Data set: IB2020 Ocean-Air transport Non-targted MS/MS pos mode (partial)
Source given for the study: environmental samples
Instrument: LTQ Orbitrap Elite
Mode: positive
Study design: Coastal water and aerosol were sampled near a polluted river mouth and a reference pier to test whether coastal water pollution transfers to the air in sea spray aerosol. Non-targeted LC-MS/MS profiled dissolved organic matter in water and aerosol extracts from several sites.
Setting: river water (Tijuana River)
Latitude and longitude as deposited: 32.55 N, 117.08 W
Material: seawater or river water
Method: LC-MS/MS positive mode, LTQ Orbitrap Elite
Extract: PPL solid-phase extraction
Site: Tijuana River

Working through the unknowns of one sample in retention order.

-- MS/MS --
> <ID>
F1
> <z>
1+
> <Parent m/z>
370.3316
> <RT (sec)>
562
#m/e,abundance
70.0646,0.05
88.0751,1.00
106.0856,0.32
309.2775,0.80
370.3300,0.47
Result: Likely the lipid FA 18:1 amide of diethanolamine (C22H43NO3, [M+H]+).
Annotated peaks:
70.0646 C4H8N+
88.0751 C4H10NO+
106.0856 C4H12NO2+
309.2775 C20H37O2+
370.3300 C22H44NO3+ precursor

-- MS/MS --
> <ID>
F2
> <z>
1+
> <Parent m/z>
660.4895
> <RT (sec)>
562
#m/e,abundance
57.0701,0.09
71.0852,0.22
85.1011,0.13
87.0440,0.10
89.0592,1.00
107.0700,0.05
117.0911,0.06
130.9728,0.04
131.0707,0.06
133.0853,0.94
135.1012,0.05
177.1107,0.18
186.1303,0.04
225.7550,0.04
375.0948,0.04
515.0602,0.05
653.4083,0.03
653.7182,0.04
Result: [M+NH4]+ of C32H66O12; a weak lead is CCCCCCCCCCOCCOCCOCCOCCOCCOCCOCCOCCOCCOCCOCCO or something close to it. Class: Organooxygen compounds.
Annotated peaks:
57.0701 C4H9+
71.0852 C5H11+
85.1011 C6H13+
87.0440 C4H7O2+
89.0592 C4H9O2+
107.0700 C4H11O3+
117.0911 C6H13O2+
133.0853 C6H13O3+
135.1012 C6H15O3+
177.1107 C8H17O4+
Ranked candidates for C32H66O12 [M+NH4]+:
CCCCCCCCCCOCCOCCOCCOCCOCCOCCOCCOCCOCCOCCOCCO: 60%
not listed: 40%

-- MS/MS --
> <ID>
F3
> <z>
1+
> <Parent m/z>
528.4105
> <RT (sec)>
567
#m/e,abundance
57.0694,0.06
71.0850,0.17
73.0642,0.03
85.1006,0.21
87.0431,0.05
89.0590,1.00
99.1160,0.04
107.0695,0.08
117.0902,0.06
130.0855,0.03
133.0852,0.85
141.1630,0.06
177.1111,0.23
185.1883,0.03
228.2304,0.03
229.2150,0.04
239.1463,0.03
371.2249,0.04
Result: [M+NH4]+ of C26H54O9; probably CCCCCCCCCCOCCOCCOCCOCCOCCOCCOCCOCCO or a near isomer. Class: Organooxygen compounds.
Annotated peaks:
57.0694 C4H9+
71.0850 C5H11+
85.1006 C6H13+
87.0431 C4H7O2+
89.0590 C4H9O2+
107.0695 C4H11O3+
117.0902 C6H13O2+
133.0852 C6H13O3+
141.1630 C10H21+
177.1111 C8H17O4+
229.2150 C14H29O2+
371.2249 C16H35O9+
Ranked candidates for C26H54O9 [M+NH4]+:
CCCCCCCCCCOCCOCCOCCOCCOCCOCCOCCOCCO: 70%
not listed: 30%

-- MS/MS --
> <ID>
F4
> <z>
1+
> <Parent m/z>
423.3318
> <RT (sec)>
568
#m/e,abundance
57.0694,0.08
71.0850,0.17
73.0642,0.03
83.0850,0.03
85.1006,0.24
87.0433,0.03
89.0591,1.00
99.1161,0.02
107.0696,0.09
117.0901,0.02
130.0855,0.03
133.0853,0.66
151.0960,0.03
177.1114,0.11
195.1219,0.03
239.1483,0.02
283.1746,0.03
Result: [M+H]+ of C22H46O7; a weak lead is CCCCCCCCCCOCCOCCOCCOCCOCCOCCO or something close to it. Class: Organooxygen compounds.
Annotated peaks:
57.0694 C4H9+
71.0850 C5H11+
85.1006 C6H13+
89.0591 C4H9O2+
107.0696 C4H11O3+
133.0853 C6H13O3+
177.1114 C8H17O4+
Ranked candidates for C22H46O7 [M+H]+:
CCCCCCCCCCOCCOCCOCCOCCOCCOCCO: 60%
not listed: 40%

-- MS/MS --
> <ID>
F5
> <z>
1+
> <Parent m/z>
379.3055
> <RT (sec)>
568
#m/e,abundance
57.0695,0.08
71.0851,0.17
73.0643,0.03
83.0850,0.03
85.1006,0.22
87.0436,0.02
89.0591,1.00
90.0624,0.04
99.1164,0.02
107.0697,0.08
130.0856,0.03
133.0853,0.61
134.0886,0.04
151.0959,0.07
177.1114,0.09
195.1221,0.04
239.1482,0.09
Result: [M+H]+ of C20H42O6; a weak lead is 2-[2-[2-[2-(2-decoxyethoxy)ethoxy]ethoxy]ethoxy]ethanol, CCCCCCCCCCOCCOCCOCCOCCOCCO or something close to it. Class: Organooxygen compounds.
Annotated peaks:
57.0695 C4H9+
71.0851 C5H11+
85.1006 C6H13+
89.0591 C4H9O2+
107.0697 C4H11O3+
133.0853 C6H13O3+
151.0959 C6H15O4+
177.1114 C8H17O4+
195.1221 C8H19O5+
239.1482 C10H23O6+
Ranked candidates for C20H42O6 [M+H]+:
2-[2-[2-[2-(2-decoxyethoxy)ethoxy]ethoxy]ethoxy]ethanol, CCCCCCCCCCOCCOCCOCCOCCOCCO: 63%
CCCCCCC(C)CCOCCOCCOCCOCCOCCO: 3%
not listed: 34%

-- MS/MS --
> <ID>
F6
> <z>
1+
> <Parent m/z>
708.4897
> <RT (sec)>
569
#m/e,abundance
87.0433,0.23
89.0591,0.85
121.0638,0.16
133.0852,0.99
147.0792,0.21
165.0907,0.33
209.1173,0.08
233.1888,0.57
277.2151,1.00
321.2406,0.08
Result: [M+NH4]+ of C36H66O12; best candidate, uncertain: Octoxynol-11, CC(C)(C)CC(C)(C)c1ccc(OCCOCCOCCOCCOCCOCCOCCOCCOCCOCCOCCO)cc1.
Annotated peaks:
87.0433 C4H7O2+
89.0591 C4H9O2+
121.0638 C8H9O+
133.0852 C6H13O3+
147.0792 C10H11O+
165.0907 C10H13O2+
233.1888 C16H25O+
277.2151 C18H29O2+
321.2406 C20H33O3+
Ranked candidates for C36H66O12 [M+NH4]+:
Octoxynol-11, CC(C)(C)CC(C)(C)c1ccc(OCCOCCOCCOCCOCCOCCOCCOCCOCCOCCOCCO)cc1: 56%
CCCCCCCCc1ccc(OCCOCCOCCOCCOCCOCCOCCOCCOCCOCCOCCO)cc1: 8%
not listed: 36%

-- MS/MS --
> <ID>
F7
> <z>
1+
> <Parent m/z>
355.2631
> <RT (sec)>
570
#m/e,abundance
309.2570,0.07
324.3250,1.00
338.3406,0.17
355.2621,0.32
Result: Tentative composition C24H35O2+. A better scan would help confirm this. Some main peaks are unassigned, so the spectrum may be mixed.

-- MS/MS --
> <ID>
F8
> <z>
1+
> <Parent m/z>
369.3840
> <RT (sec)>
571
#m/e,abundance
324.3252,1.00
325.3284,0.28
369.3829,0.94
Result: [M+H]+ of C23H48N2O; probably Stearamidopropyl dimethylamine, CCCCCCCCCCCCCCCCCC(=O)NCCCN(C)C or a near isomer. Class: Fatty Acyls.
Annotated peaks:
324.3252 C21H42NO+
369.3829 C23H49N2O+ precursor
Ranked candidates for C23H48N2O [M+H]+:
Stearamidopropyl dimethylamine, CCCCCCCCCCCCCCCCCC(=O)NCCCN(C)C: 80%
not listed: 20%
